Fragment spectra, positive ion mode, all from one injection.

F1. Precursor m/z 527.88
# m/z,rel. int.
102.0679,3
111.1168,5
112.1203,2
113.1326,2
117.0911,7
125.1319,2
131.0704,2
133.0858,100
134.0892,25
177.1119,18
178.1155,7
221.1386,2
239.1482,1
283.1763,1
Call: Low-mass fragments fit 133.0858 C6H13O3+, 117.0911 C6H13O2+, 111.1168 C8H15+. Elutes at 357 s.

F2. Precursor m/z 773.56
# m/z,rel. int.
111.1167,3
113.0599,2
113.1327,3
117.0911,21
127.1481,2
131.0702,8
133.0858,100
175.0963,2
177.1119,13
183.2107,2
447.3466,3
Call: Low-mass fragments fit 133.0858 C6H13O3+, 131.0702 C6H11O3+, 117.0911 C6H13O2+. Elutes at 361 s.

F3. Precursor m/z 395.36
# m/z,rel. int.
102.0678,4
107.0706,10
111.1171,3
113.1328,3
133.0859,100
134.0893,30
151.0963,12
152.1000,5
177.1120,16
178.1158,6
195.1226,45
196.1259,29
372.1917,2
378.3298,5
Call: Low-mass fragments fit 133.0859 C6H13O3+, 107.0706 C4H11O3+. Elutes at 362 s.

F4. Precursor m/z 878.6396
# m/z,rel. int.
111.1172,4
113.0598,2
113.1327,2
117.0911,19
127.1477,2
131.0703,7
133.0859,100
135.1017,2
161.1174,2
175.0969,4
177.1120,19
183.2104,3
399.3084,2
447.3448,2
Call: Low-mass fragments fit 133.0859 C6H13O3+, 131.0703 C6H11O3+, 117.0911 C6H13O2+. Elutes at 364 s.

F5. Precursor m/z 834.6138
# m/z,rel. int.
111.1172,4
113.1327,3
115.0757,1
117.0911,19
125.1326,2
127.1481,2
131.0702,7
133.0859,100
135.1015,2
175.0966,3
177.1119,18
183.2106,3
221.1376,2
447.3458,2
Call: Low-mass fragments fit 133.0859 C6H13O3+, 131.0702 C6H11O3+, 117.0911 C6H13O2+. Elutes at 365 s.

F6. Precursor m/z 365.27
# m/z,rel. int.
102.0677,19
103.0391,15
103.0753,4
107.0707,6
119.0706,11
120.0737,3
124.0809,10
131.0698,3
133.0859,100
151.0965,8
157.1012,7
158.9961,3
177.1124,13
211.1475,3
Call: Low-mass fragments fit 157.1012 C12H13+, 151.0965 C6H15O4+, 133.0859 C6H13O3+, 119.0706 C5H11O3+, 107.0707 C4H11O3+, 103.0391 C4H7O3+. Elutes at 368 s.

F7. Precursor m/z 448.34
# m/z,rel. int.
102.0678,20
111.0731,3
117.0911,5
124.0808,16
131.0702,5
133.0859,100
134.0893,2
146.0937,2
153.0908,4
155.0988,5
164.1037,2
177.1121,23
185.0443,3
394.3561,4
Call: Low-mass fragments fit 133.0859 C6H13O3+. Elutes at 370 s.

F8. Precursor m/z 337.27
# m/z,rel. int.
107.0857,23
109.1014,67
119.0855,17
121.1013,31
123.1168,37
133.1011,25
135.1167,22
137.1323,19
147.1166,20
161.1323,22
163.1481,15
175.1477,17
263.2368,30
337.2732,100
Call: Low-mass fragments fit 137.1323 C10H17+, 135.1167 C10H15+, 133.1011 C10H13+, 123.1168 C9H15+, 121.1013 C9H13+, 119.0855 C9H11+, 109.1014 C8H13+, 107.0857 C8H11+. Elutes at 371 s.

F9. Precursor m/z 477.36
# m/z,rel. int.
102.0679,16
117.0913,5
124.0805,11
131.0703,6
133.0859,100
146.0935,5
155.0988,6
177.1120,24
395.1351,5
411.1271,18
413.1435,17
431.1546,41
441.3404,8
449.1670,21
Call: Low-mass fragments fit 133.0859 C6H13O3+, 131.0703 C6H11O3+, 117.0913 C6H13O2+. Elutes at 376 s.

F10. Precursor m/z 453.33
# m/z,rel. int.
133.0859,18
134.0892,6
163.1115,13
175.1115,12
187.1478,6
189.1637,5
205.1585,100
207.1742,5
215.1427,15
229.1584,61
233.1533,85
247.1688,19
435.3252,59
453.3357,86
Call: Low-mass fragments fit 163.1115 C11H15O+, 133.0859 C6H13O3+. Elutes at 380 s.

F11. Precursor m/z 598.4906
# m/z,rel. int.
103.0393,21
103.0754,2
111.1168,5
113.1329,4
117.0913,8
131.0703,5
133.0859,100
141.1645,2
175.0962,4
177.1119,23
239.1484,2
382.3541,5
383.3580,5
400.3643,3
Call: Low-mass fragments fit 133.0859 C6H13O3+, 117.0913 C6H13O2+, 111.1168 C8H15+, 103.0393 C4H7O3+. Elutes at 382 s.

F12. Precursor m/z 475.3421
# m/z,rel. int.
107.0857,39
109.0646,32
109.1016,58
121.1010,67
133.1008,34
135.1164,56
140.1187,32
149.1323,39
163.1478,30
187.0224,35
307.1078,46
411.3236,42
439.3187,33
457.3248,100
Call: Low-mass fragments fit 163.1478 C12H19+, 149.1323 C11H17+, 135.1164 C10H15+, 133.1008 C10H13+, 121.1010 C9H13+, 109.1016 C8H13+, 109.0646 C7H9O+, 107.0857 C8H11+. Elutes at 383 s.

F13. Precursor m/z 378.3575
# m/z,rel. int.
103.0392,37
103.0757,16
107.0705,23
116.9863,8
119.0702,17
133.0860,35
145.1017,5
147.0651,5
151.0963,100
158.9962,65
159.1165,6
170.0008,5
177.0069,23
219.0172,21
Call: Low-mass fragments fit 159.1165 C12H15+, 145.1017 C11H13+, 133.0860 C6H13O3+, 119.0702 C5H11O3+, 107.0705 C4H11O3+, 103.0757 C5H11O2+, 103.0392 C4H7O3+. Elutes at 385 s.

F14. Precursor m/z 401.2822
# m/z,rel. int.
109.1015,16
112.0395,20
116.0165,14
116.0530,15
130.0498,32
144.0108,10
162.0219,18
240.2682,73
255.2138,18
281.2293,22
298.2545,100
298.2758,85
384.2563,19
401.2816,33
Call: Low-mass fragments fit 130.0498 C5H8NO3+, 112.0395 C5H6NO2+, 109.1015 C8H13+. Elutes at 387 s.

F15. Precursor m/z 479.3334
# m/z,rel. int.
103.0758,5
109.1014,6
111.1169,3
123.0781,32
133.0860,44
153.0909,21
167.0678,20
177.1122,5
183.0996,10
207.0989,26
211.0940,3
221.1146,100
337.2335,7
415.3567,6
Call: Low-mass fragments fit 133.0860 C6H13O3+, 109.1014 C8H13+, 103.0758 C5H11O2+. Elutes at 391 s.

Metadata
Listed for the study as a whole: Homo sapiens, Felis catus
Mass spectrometer: qExactive
Method: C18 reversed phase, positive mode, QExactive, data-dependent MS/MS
Extract: 70% methanol swab extract
Data set: Fermentation Festival Samples GNPS
Repository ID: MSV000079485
